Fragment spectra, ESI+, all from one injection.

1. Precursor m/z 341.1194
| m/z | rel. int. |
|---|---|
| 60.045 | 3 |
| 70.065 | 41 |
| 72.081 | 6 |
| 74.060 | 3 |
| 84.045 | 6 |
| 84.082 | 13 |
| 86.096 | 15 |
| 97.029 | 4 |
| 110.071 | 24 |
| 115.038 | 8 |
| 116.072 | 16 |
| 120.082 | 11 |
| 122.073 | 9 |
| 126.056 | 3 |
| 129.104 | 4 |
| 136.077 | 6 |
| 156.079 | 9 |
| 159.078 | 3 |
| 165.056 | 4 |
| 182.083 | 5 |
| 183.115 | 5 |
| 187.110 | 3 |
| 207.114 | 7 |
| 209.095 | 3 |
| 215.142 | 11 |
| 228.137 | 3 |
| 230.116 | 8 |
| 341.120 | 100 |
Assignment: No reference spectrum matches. No formula scored well. Fragments with one fitting formula: 136.077 C8H10NO+, 126.056 C6H8NO2+, 97.029 C5H5O2+, 86.096 C5H12N+, 84.082 C5H10N+, 84.045 C4H6NO+, 74.060 C3H8NO+, 72.081 C4H10N+, 70.065 C4H8N+, 60.045 C2H6NO+. Possible markers: 86.096 (leucine or isoleucine immonium), 84.082 (lysine or pipecolate immonium), 84.045 (glutamate or glutamine fragment). tR 47 s.

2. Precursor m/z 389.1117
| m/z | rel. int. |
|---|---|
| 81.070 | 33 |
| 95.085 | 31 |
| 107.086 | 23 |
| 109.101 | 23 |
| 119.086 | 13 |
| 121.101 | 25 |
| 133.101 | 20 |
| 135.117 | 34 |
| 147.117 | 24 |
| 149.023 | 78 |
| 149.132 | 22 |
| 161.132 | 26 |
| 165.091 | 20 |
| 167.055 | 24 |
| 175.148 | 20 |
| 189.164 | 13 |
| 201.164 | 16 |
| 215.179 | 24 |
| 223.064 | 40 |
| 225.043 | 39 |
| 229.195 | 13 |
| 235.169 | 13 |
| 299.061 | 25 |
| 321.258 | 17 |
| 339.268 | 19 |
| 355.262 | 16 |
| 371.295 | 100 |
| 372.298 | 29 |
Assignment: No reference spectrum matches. No formula scored well. Fragments with one fitting formula: 161.132 C12H17+, 149.132 C11H17+, 147.117 C11H15+, 135.117 C10H15+, 133.101 C10H13+, 121.101 C9H13+, 119.086 C9H11+, 109.101 C8H13+, 107.086 C8H11+, 95.085 C7H11+, 81.070 C6H9+. tR 325 s.

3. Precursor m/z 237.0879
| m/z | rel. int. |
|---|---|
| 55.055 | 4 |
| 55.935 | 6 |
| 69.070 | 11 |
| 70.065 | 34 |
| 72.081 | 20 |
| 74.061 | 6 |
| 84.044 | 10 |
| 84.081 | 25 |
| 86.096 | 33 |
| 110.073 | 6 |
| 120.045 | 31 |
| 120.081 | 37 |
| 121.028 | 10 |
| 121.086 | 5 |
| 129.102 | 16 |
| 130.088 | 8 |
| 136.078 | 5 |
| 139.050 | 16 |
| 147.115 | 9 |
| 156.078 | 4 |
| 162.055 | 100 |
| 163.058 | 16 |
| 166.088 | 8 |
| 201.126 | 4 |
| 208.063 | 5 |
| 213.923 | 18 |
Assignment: Likely 2-[(4-acetamidobenzoyl)amino]acetic acid, CC(=O)Nc1ccc(C(=O)NCC(=O)O)cc1 (C11H12N2O4, [M+H]+). Class: Benzene and substituted derivatives. tR 95 s.
Structure candidates for C11H12N2O4 [M+H]+, most likely first: 2-[(4-acetamidobenzoyl)amino]acetic acid, CC(=O)Nc1ccc(C(=O)NCC(=O)O)cc1 (0.70); not listed (0.30)
Annotated peaks: m/z 55.055 C4H7+ loss of C7H6N2O4; m/z 69.070 C5H9+ loss of C6H4N2O4; m/z 70.065 C4H8N+ loss of C7H5NO4; m/z 74.061 C3H8NO+ loss of C8H5NO3; m/z 84.044 C4H6NO+ loss of C7H7NO3; m/z 84.081 C5H10N+ loss of C6H3NO4; m/z 120.045 C7H6NO+ loss of C4H7NO3; m/z 120.081 C8H10N+ loss of C3H3NO4; m/z 121.028 C7H5O2+ loss of C4H8N2O2; m/z 139.050 C6H7N2O2+ loss of C5H6O2; m/z 162.055 C9H8NO2+ loss of C2H5NO2

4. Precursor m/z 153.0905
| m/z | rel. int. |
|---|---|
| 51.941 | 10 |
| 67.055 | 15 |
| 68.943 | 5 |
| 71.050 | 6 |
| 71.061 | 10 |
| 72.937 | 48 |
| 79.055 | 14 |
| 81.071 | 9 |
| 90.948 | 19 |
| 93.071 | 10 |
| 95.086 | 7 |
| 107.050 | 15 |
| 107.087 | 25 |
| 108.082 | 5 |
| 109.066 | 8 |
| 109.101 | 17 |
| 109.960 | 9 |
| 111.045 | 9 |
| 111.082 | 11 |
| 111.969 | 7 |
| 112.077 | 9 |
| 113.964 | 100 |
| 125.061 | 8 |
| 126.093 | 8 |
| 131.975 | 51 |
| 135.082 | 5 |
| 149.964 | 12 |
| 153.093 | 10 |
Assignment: Composition C9H13O2+; not identified further. This scan alone may not settle the call. Some main peaks are unassigned, so the spectrum may be mixed. tR 164 s.

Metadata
Species: Mus musculus
Acquired on: Q-Exactive
Preparation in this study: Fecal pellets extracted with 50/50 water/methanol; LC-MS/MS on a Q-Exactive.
Setting: On counter
Medium: high-fat diet
Dose: 8 weeks
Extract: 50/50 water/methanol
Genotype: LDLR knockout
Latitude and longitude as deposited: 32.84 N, 117.26 W
Cage: 4
Material: feces
Treatment: room air control
Time: collection 11
Study: Mouse Fecal Metabolites
Keywords: Mouse, Fecal, Feces
